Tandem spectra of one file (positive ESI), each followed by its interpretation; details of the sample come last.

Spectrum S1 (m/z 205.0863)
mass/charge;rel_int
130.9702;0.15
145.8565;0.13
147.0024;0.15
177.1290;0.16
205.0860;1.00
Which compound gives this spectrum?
Ion formula probably C12H13O3+. Retention time: 30.0 min.

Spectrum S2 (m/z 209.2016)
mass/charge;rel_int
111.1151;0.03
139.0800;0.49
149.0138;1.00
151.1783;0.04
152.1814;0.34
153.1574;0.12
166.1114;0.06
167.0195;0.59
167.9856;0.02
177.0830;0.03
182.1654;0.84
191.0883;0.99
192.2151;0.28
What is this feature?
Likely siloxane background ion. This scan alone may not settle the call. Confidence 0.93. Retention time: 30.0 min.

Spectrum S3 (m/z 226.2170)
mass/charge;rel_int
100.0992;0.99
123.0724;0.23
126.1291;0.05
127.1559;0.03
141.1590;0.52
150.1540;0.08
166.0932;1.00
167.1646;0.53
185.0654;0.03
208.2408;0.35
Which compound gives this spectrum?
Ion formula probably C14H28NO+. This scan alone may not settle the call. Some main peaks are unassigned, so the spectrum may be mixed. Retention time: 30.1 min.

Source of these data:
Organism or sample type: Homo sapiens
Mass spectrometer: LTQ Velos ETD
Method: lipidomics LC-MS/MS positive mode
Material: cerebrospinal fluid
Clinical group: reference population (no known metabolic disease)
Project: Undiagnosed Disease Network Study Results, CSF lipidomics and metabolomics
Tags: metabolomics, lipidomics, rare disease, undiagnosed diseases, cerebrospinal fluid
